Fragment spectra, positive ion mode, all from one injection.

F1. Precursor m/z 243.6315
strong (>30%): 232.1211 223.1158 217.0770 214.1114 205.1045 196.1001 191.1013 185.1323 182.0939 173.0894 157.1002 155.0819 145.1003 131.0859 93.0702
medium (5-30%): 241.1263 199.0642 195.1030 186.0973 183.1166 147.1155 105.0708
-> Formula: undetermined. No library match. Observed at 309 s.

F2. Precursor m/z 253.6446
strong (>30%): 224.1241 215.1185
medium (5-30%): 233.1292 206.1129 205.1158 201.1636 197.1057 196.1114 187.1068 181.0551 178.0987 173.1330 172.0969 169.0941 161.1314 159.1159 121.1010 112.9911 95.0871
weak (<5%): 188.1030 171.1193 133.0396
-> Formula: undetermined. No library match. Observed at 354 s.

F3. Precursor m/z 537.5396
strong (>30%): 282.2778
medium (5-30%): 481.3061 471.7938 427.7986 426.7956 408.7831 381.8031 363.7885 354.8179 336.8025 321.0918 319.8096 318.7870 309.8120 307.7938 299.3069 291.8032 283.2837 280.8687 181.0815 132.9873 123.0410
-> Tentatively N-[2-(hexadecanoylamino)ethyl]hexadecanamide, CCCCCCCCCCCCCCCC(=O)NCCNC(=O)CCCCCCCCCCCCCCC or a related isomer (C34H68N2O2, [M+H]+). Much of the strong signal is not assigned to this ion. Observed at 651 s.

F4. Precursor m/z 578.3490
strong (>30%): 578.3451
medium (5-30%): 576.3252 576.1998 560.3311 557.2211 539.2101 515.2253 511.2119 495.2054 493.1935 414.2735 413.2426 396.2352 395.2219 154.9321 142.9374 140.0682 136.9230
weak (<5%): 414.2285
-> Best ion formula, uncertain: C33H49NNaO6+. This scan alone may not settle the call. Observed at 348 s.

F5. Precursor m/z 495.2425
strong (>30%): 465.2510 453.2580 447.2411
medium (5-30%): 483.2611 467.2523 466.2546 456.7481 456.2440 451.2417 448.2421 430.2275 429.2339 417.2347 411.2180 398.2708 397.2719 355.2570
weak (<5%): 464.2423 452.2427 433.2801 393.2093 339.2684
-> The ion is C24H40NaO7S+. Another ion of the same compound would help confirm this. Much of the strong signal is not assigned to this ion. Observed at 326 s.

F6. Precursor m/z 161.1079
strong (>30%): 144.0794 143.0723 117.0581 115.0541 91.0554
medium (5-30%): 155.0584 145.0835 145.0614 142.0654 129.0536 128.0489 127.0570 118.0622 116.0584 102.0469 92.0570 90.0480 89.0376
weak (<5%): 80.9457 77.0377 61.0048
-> Likely Tryptamine, NCCc1c[nH]c2ccccc12 (C10H12N2, [M+H]+). Observed at 161 s.

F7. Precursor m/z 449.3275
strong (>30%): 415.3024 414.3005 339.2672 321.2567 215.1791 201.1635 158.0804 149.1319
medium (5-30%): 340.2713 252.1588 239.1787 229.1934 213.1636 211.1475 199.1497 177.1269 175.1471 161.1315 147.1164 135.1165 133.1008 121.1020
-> Best ion formula, uncertain: C27H45O5+. Observed at 332 s.
Peak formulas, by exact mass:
121.1020 C9H13+
133.1008 C10H13+
135.1165 C10H15+
147.1164 C11H15+
149.1319 C11H17+
161.1315 C12H17+
175.1471 C13H19+
177.1269 C12H17O+
201.1635 C15H21+
211.1475 C16H19+
213.1636 C16H21+
215.1791 C16H23+
229.1934 C17H25+
239.1787 C18H23+
321.2567 C24H33+
339.2672 C24H35O+
Candidates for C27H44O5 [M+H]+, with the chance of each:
CC(CCC(=O)OCC(O)CO)C1CCC2C3CC=C4CC(O)CCC4(C)C3CCC12C (in silico), p=0.13
not listed, p=0.87

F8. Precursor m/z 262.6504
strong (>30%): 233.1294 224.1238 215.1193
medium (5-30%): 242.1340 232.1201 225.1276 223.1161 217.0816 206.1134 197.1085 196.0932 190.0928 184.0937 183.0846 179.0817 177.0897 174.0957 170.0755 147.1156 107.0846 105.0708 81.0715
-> Formula: undetermined. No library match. Observed at 326 s.

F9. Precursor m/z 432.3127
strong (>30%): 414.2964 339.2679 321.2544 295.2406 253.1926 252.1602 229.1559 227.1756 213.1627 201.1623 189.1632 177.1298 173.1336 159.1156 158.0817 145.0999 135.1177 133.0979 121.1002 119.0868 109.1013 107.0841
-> Likely Glycoursodeoxycholic acid, CC(CCC(=O)NCC(=O)O)C1CCC2C3C(O)CC4CC(O)CCC4(C)C3CCC12C or a close isomer (C26H43NO5, [M+H-H2O]+). Observed at 304 s.

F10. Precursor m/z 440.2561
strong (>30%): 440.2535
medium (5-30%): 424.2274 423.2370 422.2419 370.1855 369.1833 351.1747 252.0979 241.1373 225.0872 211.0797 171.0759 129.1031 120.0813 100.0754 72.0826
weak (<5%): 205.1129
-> Losses from the precursor: H2O to 422.2419. Low-mass fragments fit 171.0759 C7H11N2O3+, 129.1031 C6H13N2O+, 120.0813 C8H10N+. Often a marker: 120.0813 (phenylalanine immonium); isomers are possible. Formula: undetermined. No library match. Observed at 202 s.

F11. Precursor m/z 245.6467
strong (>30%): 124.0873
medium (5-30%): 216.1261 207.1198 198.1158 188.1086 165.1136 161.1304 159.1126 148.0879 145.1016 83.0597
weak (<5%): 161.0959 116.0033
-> Formula: undetermined. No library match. Observed at 448 s.

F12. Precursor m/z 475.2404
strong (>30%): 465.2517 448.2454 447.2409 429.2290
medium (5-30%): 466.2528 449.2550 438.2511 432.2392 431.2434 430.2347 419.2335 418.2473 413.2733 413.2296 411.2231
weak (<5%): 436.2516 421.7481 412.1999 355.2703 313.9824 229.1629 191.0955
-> Losses from the precursor: CO to 447.2409, CH2O2 to 429.2290. Formula: undetermined. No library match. Observed at 353 s.

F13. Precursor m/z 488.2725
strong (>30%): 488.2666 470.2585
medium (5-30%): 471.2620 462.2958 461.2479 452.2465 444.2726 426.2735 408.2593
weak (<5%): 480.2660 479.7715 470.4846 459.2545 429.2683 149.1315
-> Losses from the precursor: H2O to 470.2585, 2 H2O to 452.2465. Formula: undetermined. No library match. Observed at 333 s.

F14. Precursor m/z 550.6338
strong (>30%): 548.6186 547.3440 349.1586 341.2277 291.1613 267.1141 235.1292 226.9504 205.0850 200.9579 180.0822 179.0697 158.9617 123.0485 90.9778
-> Best ion formula, uncertain: C38H80N+. This scan alone may not settle the call. Observed at 770 s.

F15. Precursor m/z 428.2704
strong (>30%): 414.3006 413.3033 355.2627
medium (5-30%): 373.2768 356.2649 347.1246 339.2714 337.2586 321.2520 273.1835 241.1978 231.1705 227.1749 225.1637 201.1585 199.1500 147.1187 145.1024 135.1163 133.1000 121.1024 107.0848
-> Low-mass fragments fit 135.1163 C10H15+, 107.0848 C8H11+. Formula: undetermined. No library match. Observed at 332 s.

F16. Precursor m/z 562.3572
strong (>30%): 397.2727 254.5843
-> Likely Phe-DCA, CC(CCC(=O)NC(Cc1ccccc1)C(=O)O)C1CCC2C3CCC4CC(O)CCC4(C)C3CC(O)C12C or a close isomer (C33H49NO5, [M+Na]+). Class: Steroids and steroid derivatives. This scan alone may not settle the call. Observed at 392 s.
Candidates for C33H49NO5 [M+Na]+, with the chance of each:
Phe-DCA, CC(CCC(=O)NC(Cc1ccccc1)C(=O)O)C1CCC2C3CCC4CC(O)CCC4(C)C3CC(O)C12C, p=0.39
Phenylalanine conjugated chenodeoxycholic acid, CC(CCC(=O)NC(Cc1ccccc1)C(=O)O)C1CCC2C3C(O)CC4CC(O)CCC4(C)C3CCC12C, p=0.05
CC(CCC(=O)NC(Cc1ccccc1)C(=O)O)C1CCC2C3C(O)CC4CCCCC4(C)C3CC(O)C12C (in silico), p=0.03
not listed, p=0.53

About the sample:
Sample origin: Homo sapiens
Acquired on: maXis
Material: feces
Clinical group: Crohn's disease
Dataset: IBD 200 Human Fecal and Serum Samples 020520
